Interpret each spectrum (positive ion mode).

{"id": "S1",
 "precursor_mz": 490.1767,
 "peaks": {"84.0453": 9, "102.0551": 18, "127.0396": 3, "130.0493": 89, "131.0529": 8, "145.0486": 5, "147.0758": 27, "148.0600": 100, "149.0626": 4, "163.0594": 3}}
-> Likely magnesium adduct ion: MgC17H30N4O11+. RT = 0.3 min

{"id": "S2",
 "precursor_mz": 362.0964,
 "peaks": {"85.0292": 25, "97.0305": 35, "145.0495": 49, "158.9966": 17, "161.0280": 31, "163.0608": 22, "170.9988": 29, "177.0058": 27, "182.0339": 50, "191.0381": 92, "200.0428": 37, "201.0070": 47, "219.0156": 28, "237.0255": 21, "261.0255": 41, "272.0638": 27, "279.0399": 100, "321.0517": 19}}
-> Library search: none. No confident formula. Precursor loses C6H12O6 to 182.0339. RT = 0.4 min

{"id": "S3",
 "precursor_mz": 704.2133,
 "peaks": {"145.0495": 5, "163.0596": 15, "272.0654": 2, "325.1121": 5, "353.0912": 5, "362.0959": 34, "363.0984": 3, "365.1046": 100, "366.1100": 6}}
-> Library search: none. Ranked ion formulas (unconfirmed): C28H38N3O18+ (score 0.11, explains 97%). RT = 0.4 min

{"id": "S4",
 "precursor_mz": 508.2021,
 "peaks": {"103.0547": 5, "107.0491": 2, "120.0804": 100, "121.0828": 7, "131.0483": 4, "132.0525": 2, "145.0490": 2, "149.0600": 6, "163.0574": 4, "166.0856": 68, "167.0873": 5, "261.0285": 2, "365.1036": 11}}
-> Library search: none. No confident formula. By mass alone: 120.0804 C8H10N+, 103.0547 C8H7+. RT = 0.5 min

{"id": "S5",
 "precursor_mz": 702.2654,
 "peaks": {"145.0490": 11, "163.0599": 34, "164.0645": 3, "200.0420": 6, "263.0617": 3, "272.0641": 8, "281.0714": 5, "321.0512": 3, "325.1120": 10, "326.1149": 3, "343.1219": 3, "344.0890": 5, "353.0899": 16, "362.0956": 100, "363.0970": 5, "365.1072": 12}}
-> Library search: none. Ranked ion formulas (unconfirmed): C37H40N3O11+ (score 0.12, explains 95%). RT = 0.6 min

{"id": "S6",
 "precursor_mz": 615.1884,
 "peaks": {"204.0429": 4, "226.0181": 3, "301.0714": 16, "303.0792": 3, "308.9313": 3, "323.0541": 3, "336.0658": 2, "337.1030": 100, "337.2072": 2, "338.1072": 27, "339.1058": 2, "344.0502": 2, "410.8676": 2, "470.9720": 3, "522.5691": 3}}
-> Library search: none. No confident formula. RT = 2.6 min

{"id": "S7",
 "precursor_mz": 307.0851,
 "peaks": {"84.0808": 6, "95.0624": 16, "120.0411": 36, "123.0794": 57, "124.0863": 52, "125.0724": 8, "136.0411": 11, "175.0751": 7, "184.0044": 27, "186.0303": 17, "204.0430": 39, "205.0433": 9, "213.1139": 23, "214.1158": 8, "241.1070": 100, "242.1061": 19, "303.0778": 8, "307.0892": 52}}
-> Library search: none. No confident formula. By mass alone: 124.0863 C6H10N3+, 84.0808 C5H10N+. RT = 2.6 min

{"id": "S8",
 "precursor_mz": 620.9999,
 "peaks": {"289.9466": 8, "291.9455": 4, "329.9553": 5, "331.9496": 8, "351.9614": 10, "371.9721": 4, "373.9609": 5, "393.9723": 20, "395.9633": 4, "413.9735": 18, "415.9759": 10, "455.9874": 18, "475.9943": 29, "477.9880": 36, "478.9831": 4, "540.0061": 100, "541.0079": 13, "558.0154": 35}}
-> Reads as inorganic or metal-containing ion. RT = 3.1 min

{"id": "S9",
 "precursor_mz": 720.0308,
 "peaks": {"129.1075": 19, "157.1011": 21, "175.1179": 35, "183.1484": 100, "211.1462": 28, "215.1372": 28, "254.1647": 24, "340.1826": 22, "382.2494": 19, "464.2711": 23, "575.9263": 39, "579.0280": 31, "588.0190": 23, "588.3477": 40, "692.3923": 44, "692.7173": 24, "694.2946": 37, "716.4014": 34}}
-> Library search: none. No confident formula. By mass alone: 157.1011 C12H13+. RT = 3.3 min

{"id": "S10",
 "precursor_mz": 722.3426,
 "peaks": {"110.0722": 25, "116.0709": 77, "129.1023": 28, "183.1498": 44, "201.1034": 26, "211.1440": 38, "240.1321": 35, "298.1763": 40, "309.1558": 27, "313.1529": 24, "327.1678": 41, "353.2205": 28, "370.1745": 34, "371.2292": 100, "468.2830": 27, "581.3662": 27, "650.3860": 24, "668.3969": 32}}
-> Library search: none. No confident formula. By mass alone: 129.1023 C6H13N2O+, 116.0709 C5H10NO2+. RT = 3.4 min

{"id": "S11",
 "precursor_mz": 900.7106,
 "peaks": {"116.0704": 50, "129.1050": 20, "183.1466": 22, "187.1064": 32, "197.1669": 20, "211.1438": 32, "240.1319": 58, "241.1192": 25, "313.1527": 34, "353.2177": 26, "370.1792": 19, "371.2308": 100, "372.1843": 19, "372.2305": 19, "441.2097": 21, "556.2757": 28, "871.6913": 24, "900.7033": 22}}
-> Best ion formula, uncertain: C58H94NO6+. This scan alone may not settle the call. RT = 3.4 min

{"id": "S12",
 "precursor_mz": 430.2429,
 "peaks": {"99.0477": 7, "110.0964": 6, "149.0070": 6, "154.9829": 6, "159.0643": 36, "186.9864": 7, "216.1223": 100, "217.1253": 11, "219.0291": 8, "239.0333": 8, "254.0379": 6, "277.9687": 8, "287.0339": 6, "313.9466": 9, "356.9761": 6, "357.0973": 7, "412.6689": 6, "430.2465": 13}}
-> Best ion formula, uncertain: C21H36NO8+. This scan alone may not settle the call. RT = 3.4 min.
Annotated peaks: 430.2465 C21H36NO8+ (precursor); 219.0291 C11H7O5+; 216.1223 C10H18NO4+; 159.0643 C7H11O4+; 154.9829 C2H3O8+; 149.0070 C4H5O6+; 110.0964 C7H12N+

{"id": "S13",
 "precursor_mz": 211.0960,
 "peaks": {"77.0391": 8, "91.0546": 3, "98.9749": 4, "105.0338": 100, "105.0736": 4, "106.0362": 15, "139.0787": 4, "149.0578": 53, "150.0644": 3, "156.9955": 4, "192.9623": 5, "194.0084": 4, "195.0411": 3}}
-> [M+H]+ of C11H14O4, probably 2-(2-Hydroxyethoxy)ethyl benzoate, O=C(OCCOCCO)c1ccccc1. Likely class: Benzene and substituted derivatives. This scan alone may not settle the call. RT = 3.7 min.
Chance of each structure for C11H14O4 [M+H]+: 0.71 2-(2-Hydroxyethoxy)ethyl benzoate, O=C(OCCOCCO)c1ccccc1; 0.29 not listed
Annotated peaks: 105.0338 C7H5O+ benzoyl; 77.0391 C6H5+ phenyl

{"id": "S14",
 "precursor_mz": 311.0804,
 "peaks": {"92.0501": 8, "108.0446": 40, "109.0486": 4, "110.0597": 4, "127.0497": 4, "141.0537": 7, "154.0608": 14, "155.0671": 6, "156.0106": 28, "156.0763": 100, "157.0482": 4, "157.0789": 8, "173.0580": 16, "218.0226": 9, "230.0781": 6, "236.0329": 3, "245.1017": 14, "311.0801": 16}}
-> [M+H]+ of C12H14N4O4S, probably Sulfadimethoxine, COc1cc(NS(=O)(=O)c2ccc(N)cc2)nc(OC)n1. Likely class: Benzene and substituted derivatives. RT = 3.9 min.
Chance of each structure for C12H14N4O4S [M+H]+: 0.78 Sulfadimethoxine, COc1cc(NS(=O)(=O)c2ccc(N)cc2)nc(OC)n1; 0.09 sulphamoprine, COc1cc(OC)nc(NS(=O)(=O)c2ccc(N)cc2)n1; 0.05 Sulfadoxine, COc1ncnc(NS(=O)(=O)c2ccc(N)cc2)c1OC; 0.08 not listed
Annotated peaks: 311.0801 C12H15N4O4S+ (precursor); 218.0226 C6H8N3O4S+ (loss of C6H7N); 173.0580 C9H7N3O+•; 156.0763 C6H10N3O2+; 156.0106 C6H6NO2S+; 154.0608 C6H8N3O2+; 141.0537 C7H9O3+; 127.0497 C5H7N2O2+; 110.0597 C6H8NO+; 108.0446 C6H6NO+; 92.0501 C6H6N+

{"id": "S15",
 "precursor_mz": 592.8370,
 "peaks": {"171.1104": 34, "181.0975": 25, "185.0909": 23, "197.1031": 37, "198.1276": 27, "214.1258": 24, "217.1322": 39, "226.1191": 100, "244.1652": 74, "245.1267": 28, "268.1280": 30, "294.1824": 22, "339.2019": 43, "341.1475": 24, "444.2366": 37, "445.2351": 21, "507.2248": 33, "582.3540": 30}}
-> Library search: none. No confident formula. RT = 4.0 min

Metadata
Sample origin: Homo sapiens
Acquired on: maXis
Material: breast milk
Extract: methanol-water (4:1)
Clinical group: healthy
Method: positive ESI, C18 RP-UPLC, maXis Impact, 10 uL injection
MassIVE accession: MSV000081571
